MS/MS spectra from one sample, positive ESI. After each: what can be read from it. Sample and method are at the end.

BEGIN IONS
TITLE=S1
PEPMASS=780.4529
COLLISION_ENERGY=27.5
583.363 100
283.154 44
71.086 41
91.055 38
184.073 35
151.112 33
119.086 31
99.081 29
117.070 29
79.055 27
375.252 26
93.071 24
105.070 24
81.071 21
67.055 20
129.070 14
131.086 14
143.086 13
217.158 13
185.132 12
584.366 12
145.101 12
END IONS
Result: Fragments with one fitting formula: 151.112 C10H15O+, 145.101 C11H13+, 143.086 C11H11+, 131.086 C10H11+, 129.070 C10H9+, 119.086 C9H11+, 117.070 C9H9+, 105.070 C8H9+, 99.081 C6H11O+, 93.071 C7H9+, 91.055 C7H7+, 81.071 C6H9+, 79.055 C6H7+.

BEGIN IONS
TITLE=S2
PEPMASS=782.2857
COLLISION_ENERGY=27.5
147.044 100 C9H7O2+
119.049 18 C8H7O+
247.097 8 C14H15O4+
91.055 7 C7H7+
309.097 7 C15H17O7+
END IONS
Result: Ion formula probably C36H48NO18+. Confidence 0.53.

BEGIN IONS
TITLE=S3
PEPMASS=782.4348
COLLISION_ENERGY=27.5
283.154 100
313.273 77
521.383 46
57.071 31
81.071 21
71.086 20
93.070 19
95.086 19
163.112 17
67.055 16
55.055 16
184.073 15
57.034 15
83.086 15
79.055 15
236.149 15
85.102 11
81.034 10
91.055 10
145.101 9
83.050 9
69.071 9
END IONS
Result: Fragments with one fitting formula: 145.101 C11H13+, 95.086 C7H11+, 93.070 C7H9+, 91.055 C7H7+, 85.102 C6H13+, 83.086 C6H11+, 83.050 C5H7O+, 81.071 C6H9+, 81.034 C5H5O+, 79.055 C6H7+, 71.086 C5H11+, 69.071 C5H9+.

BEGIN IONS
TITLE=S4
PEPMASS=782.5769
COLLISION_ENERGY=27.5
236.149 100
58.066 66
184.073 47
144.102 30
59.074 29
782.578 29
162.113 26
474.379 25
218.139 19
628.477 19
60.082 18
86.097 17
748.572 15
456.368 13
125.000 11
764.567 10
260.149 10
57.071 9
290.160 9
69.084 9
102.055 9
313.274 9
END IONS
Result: Losses from the precursor: H2O to 764.567. Fragments with one fitting formula: 162.113 C7H16NO3+, 144.102 C7H14NO2+, 102.055 C4H8NO2+, 86.097 C5H12N+.

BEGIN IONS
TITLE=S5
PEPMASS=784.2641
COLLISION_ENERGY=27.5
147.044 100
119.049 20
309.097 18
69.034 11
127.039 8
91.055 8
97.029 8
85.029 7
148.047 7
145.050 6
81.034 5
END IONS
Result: Fragments with one fitting formula: 127.039 C6H7O3+, 97.029 C5H5O2+, 91.055 C7H7+, 85.029 C4H5O2+.

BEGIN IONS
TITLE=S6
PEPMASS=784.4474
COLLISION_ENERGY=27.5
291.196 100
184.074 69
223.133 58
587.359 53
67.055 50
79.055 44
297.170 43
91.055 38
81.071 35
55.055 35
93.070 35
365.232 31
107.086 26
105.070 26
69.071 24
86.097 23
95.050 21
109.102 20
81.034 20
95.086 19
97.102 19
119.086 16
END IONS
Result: Fragments with one fitting formula: 119.086 C9H11+, 109.102 C8H13+, 107.086 C8H11+, 105.070 C8H9+, 97.102 C7H13+, 95.086 C7H11+, 95.050 C6H7O+, 93.070 C7H9+, 91.055 C7H7+, 86.097 C5H12N+, 81.071 C6H9+, 81.034 C5H5O+, 79.055 C6H7+.

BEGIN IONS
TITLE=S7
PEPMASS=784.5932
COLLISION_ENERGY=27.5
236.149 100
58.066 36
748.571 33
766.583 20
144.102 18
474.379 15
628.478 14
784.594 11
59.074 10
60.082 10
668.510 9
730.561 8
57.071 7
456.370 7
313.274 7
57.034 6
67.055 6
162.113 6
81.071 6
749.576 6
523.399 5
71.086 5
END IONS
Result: Losses from the precursor: H2O to 766.583. Fragments with one fitting formula: 162.113 C7H16NO3+, 144.102 C7H14NO2+, 81.071 C6H9+.

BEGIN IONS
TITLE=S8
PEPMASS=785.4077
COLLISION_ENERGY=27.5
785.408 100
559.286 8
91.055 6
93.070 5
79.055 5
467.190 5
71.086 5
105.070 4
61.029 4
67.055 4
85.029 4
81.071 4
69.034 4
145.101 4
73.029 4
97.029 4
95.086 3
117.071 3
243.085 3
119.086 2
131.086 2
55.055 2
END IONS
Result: Fragments with one fitting formula: 145.101 C11H13+, 131.086 C10H11+, 119.086 C9H11+, 117.071 C9H9+, 105.070 C8H9+, 97.029 C5H5O2+, 95.086 C7H11+, 93.070 C7H9+, 91.055 C7H7+, 85.029 C4H5O2+, 81.071 C6H9+, 79.055 C6H7+.

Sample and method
Species named by the depositors: Lygodium japonicum
Instrument: Q Exactive
Title: Reference metabolome of Lygodium japonicum, several tissues, redundant spectra removed
